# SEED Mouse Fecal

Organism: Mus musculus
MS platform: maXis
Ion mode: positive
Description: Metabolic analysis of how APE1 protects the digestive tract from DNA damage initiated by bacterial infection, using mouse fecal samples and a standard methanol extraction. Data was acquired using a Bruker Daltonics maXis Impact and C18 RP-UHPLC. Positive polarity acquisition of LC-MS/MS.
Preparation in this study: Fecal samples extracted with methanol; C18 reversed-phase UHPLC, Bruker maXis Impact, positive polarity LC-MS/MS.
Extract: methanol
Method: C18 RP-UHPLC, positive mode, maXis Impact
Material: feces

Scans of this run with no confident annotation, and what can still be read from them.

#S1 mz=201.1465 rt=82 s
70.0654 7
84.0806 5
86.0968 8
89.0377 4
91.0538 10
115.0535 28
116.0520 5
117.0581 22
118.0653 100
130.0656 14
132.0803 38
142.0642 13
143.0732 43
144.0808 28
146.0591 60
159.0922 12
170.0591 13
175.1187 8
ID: Formula: undetermined. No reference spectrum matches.

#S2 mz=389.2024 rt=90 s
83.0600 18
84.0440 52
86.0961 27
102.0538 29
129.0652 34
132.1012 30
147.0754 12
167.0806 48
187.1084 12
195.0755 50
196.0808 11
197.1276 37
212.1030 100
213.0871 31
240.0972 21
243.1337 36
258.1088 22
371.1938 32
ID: [M+H]+ of C16H28N4O7; a weak lead is Glu-Gln-Leu, CC(C)CC(NC(=O)C(CCC(N)=O)NC(=O)C(N)CCC(=O)O)C(=O)O or something close to it. (p = 0.51).
Possible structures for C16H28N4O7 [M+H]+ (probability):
  Glu-Gln-Leu, CC(C)CC(NC(=O)C(CCC(N)=O)NC(=O)C(N)CCC(=O)O)C(=O)O, p=0.19
  Gln-Glu-Ile, CCC(C)C(NC(=O)C(CCC(=O)O)NC(=O)C(N)CCC(N)=O)C(=O)O, p=0.06
  Gln-Glu-Leu, CC(C)CC(NC(=O)C(CCC(=O)O)NC(=O)C(N)CCC(N)=O)C(=O)O, p=0.05
  Glu-Gln-Ile, CCC(C)C(NC(=O)C(CCC(N)=O)NC(=O)C(N)CCC(=O)O)C(=O)O, p=0.04
  other, p=0.66

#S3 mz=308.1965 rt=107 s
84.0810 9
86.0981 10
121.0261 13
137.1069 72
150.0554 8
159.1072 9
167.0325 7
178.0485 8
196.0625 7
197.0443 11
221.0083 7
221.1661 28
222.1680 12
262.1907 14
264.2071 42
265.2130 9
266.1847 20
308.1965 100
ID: Mass differences fit C2H2O to 266.1847, CO2 to 264.2071, CH2O2 to 262.1907. Tentative composition C16H26N3O3+. (p = 0.52)

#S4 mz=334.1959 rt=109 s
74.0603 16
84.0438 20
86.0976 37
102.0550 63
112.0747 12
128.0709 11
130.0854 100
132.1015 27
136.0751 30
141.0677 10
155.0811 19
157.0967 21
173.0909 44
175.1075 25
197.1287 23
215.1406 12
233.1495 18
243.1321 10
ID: Mass differences fit C3H9NO2 to 243.1321. By mass alone: 102.0550 C4H8NO2+, 84.0438 C4H6NO+, 74.0603 C3H8NO+. Commonly read as 84.0438 (glutamate or glutamine fragment), though other structures fit. Formula: undetermined. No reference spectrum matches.

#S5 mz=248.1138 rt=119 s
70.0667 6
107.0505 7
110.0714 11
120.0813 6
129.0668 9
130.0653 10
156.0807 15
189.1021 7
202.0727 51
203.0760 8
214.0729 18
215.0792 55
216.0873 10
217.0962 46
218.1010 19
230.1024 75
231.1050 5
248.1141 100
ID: Mass differences fit H2O to 230.1024, CH4O to 216.0873. Fragments: 230.1024 C11H12N5O+, 202.0727 C9H8N5O+. Likely formula C11H13N5O2 ([M+H]+, ion C11H14N5O2+). (p = 0.84).
Possible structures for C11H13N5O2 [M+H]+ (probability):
  CC(CO)c1cn2c3nc[nH]c3c(=O)n(C)c2n1 (in silico), p=0.14
  other, p=0.86

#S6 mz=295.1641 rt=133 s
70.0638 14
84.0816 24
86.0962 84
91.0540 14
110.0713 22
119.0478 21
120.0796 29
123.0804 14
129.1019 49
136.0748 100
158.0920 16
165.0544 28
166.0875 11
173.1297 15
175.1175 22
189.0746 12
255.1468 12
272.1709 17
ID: Tentative composition C15H23N2O4+. (p = 0.60)

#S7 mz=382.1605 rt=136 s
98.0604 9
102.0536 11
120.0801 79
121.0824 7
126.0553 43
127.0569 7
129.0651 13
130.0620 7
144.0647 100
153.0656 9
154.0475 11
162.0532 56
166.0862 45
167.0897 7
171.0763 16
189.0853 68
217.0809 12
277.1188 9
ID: Fragments: 171.0763 C7H11N2O3+, 166.0862 C9H12NO2+, 144.0647 C6H10NO3+, 129.0651 C5H9N2O2+, 126.0553 C6H8NO2+, 120.0801 C8H10N+. [M+H]+ of C17H23N3O7; a weak lead is Glu-Ser-Phe, NC(CCC(=O)O)C(=O)NC(CO)C(=O)NC(Cc1ccccc1)C(=O)O or something close to it. (p = 0.51).
Possible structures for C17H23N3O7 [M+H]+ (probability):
  Ser-Glu-Phe, NC(CO)C(=O)NC(CCC(=O)O)C(=O)NC(Cc1ccccc1)C(=O)O, p=0.30
  Glu-Ser-Phe, NC(CCC(=O)O)C(=O)NC(CO)C(=O)NC(Cc1ccccc1)C(=O)O, p=0.05
  Asp-Thr-Phe, CC(O)C(NC(=O)C(N)CC(=O)O)C(=O)NC(Cc1ccccc1)C(=O)O, p=0.05
  other, p=0.60

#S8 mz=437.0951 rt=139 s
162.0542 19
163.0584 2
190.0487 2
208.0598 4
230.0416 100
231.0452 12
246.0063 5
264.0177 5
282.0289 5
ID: Tentative composition C20H18N2NaO8+. (p = 0.87)

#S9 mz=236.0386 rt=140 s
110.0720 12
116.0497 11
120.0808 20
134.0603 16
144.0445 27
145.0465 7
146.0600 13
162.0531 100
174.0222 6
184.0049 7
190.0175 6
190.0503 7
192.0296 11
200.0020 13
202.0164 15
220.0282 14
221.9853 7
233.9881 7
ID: By mass alone: 116.0497 C8H6N+. Formula: undetermined. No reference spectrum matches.

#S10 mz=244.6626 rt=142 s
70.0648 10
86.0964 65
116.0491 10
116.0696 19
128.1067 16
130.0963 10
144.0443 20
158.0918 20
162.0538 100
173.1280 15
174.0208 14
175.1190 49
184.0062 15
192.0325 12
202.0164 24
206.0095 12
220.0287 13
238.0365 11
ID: Formula: undetermined. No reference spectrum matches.

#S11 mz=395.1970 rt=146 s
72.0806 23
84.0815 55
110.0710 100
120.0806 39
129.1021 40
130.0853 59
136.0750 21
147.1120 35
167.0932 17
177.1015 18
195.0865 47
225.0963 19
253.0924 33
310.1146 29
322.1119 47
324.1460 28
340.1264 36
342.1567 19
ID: By mass alone: 147.1120 C6H15N2O2+, 120.0806 C8H10N+, 84.0815 C5H10N+. Commonly read as 120.0806 (phenylalanine immonium), 84.0815 (lysine or pipecolate immonium), though other structures fit. Formula: undetermined. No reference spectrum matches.

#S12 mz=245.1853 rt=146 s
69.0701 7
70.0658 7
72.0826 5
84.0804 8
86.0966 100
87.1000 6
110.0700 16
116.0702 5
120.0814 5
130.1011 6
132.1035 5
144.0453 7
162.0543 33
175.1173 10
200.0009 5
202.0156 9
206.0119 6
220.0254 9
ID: Fragment formulas: 86.0966 C5H12N+, 84.0804 C5H10N+. [M+H]+ of C12H24N2O3; a weak lead is H-Leu-Ile-OH, CCC(C)C(NC(=O)C(N)CC(C)C)C(=O)O or something close to it. (p = 0.56).
Possible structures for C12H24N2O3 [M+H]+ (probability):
  Isoleucylisoleucine, CCC(C)C(N)C(=O)NC(C(=O)O)C(C)CC, p=0.11
  H-Leu-Ile-OH, CCC(C)C(NC(=O)C(N)CC(C)C)C(=O)O, p=0.04
  other, p=0.85

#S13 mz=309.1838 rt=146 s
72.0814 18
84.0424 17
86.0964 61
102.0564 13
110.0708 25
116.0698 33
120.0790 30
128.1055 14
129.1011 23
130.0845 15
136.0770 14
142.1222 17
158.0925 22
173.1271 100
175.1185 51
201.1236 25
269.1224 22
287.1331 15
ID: By mass alone: 116.0698 C5H10NO2+, 86.0964 C5H12N+, 72.0814 C4H10N+. Commonly read as 86.0964 (leucine or isoleucine immonium), though other structures fit. Formula: undetermined. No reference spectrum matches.

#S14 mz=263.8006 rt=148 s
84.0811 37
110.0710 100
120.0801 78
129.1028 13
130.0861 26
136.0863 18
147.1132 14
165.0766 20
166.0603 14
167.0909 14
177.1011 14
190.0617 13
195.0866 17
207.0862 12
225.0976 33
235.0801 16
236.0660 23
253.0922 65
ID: Formula: undetermined. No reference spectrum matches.

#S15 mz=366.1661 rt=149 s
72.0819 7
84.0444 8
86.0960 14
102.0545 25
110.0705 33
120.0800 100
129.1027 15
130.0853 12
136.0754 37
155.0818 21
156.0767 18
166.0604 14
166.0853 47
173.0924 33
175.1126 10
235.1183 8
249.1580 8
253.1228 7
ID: Assigned ions: 173.0924 C7H13N2O3+, 166.0853 C9H12NO2+, 136.0754 C8H10NO+, 120.0800 C8H10N+, 110.0705 C5H8N3+, 102.0545 C4H8NO2+. [M+H]+ of C17H23N3O6; a weak lead is Glu-Ala-Phe, CC(NC(=O)C(N)CCC(=O)O)C(=O)NC(Cc1ccccc1)C(=O)O or something close to it. (p = 0.58).
Possible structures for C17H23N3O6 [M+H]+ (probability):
  Glu-Ala-Phe, CC(NC(=O)C(N)CCC(=O)O)C(=O)NC(Cc1ccccc1)C(=O)O, p=0.58
  other, p=0.42

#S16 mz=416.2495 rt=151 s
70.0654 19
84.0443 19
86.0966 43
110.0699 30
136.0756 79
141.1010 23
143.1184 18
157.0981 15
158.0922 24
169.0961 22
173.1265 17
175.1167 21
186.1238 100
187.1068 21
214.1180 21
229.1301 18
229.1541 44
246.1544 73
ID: By mass alone: 86.0966 C5H12N+, 84.0443 C4H6NO+, 70.0654 C4H8N+. Commonly read as 86.0966 (leucine or isoleucine immonium), 84.0443 (glutamate or glutamine fragment), 70.0654 (proline immonium), though other structures fit. Formula: undetermined. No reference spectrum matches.

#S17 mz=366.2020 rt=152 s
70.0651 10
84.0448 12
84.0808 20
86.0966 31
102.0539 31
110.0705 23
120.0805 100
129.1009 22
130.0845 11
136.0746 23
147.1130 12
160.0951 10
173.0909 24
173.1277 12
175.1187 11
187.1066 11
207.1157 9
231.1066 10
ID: Tentative composition C18H28N3O5+. (p = 0.64).
Possible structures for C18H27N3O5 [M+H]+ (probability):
  Leu-Ser-Phe, CC(C)CC(N)C(=O)NC(CO)C(=O)NC(Cc1ccccc1)C(=O)O, p=0.20
  Ser-Leu-Phe, CC(C)CC(NC(=O)C(N)CO)C(=O)NC(Cc1ccccc1)C(=O)O, p=0.14
  Leu-Phe-Ser, CC(C)CC(N)C(=O)NC(Cc1ccccc1)C(=O)NC(CO)C(=O)O, p=0.03
  Ser-Phe-Leu, CC(C)CC(NC(=O)C(Cc1ccccc1)NC(=O)C(N)CO)C(=O)O, p=0.03
  other, p=0.60

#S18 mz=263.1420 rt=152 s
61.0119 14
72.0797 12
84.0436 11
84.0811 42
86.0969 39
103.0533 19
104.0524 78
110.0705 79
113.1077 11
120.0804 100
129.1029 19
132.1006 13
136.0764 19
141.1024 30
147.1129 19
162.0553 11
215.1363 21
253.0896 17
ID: Likely formula C11H22N2O3S ([M+H]+, ion C11H23N2O3S+). This scan alone may not settle the call. (p = 0.75).
Possible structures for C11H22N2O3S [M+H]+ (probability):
  methionylisoleucine, CCC(C)C(NC(=O)C(N)CCSC)C(=O)O, p=0.29
  CSCCC(N)C(=O)NC(C(=O)O)C(C)(C)C, p=0.04
  Met-Leu, CSCCC(N)C(=O)NC(CC(C)C)C(=O)O, p=0.03
  other, p=0.64

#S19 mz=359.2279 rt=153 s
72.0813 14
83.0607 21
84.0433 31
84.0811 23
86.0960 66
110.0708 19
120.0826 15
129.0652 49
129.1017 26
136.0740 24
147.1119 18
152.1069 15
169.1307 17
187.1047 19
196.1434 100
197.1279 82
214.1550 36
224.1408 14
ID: Fragment formulas: 197.1279 C10H17N2O2+, 196.1434 C10H18N3O+, 86.0960 C5H12N+. [M+H]+ of C16H30N4O5; a weak lead is Gln-Leu-Val, CC(C)CC(NC(=O)C(N)CCC(N)=O)C(=O)NC(C(=O)O)C(C)C or something close to it. (p = 0.51).
Possible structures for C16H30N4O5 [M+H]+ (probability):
  Gln-Leu-Val, CC(C)CC(NC(=O)C(N)CCC(N)=O)C(=O)NC(C(=O)O)C(C)C, p=0.15
  Gln-Ile-Val, CCC(C)C(NC(=O)C(N)CCC(N)=O)C(=O)NC(C(=O)O)C(C)C, p=0.04
  other, p=0.81

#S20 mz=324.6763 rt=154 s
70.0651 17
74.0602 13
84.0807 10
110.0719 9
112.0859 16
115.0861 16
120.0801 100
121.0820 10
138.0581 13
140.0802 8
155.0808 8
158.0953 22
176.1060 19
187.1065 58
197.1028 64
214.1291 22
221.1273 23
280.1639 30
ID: By mass alone: 115.0861 C5H11N2O+, 74.0602 C3H8NO+, 70.0651 C4H8N+. Commonly read as 70.0651 (proline immonium), though other structures fit. Formula: undetermined. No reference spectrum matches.

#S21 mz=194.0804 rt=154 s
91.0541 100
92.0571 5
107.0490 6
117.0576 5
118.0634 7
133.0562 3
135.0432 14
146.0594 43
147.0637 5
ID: Main product ions: 146.0594 C9H8NO+, 135.0432 C8H7O2+, 107.0490 C7H7O+, 91.0541 C7H7+. Likely formula C10H11NO3 ([M+H]+, ion C10H12NO3+). (p = 0.70).
Possible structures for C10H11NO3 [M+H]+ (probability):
  Phenylacetylglycine, O=C(O)CNC(=O)Cc1ccccc1, p=0.24
  other, p=0.76

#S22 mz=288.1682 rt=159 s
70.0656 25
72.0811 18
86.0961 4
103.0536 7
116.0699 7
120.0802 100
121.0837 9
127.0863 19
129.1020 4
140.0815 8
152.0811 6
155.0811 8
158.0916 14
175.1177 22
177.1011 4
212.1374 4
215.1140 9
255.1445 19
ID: By mass alone: 120.0802 C8H10N+, 72.0811 C4H10N+, 70.0656 C4H8N+. Commonly read as 120.0802 (phenylalanine immonium), 70.0656 (proline immonium), though other structures fit. Formula: undetermined. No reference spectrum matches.

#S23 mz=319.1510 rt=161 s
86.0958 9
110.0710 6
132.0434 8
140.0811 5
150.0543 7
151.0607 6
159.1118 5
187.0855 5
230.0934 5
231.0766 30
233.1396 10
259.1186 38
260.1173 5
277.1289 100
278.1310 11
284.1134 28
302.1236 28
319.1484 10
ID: Mass differences fit NH3 to 302.1236, H2O + NH3 to 284.1134. Tentative composition C14H19N6O3+. This scan alone may not settle the call. (p = 0.74)

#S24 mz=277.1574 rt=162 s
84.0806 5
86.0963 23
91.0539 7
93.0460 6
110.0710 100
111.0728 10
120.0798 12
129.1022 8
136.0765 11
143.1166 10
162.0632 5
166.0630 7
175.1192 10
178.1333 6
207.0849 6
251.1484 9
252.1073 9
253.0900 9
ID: Tentative composition C12H25N2O3S+. This scan alone may not settle the call. Some main peaks are unassigned, so the spectrum may be mixed.

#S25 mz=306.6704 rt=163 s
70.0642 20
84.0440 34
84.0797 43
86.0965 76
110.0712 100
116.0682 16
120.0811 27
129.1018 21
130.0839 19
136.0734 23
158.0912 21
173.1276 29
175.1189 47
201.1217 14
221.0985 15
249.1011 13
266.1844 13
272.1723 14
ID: By mass alone: 86.0965 C5H12N+, 84.0797 C5H10N+, 84.0440 C4H6NO+. Commonly read as 86.0965 (leucine or isoleucine immonium), 84.0797 (lysine or pipecolate immonium), 84.0440 (glutamate or glutamine fragment), though other structures fit. Formula: undetermined. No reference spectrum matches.
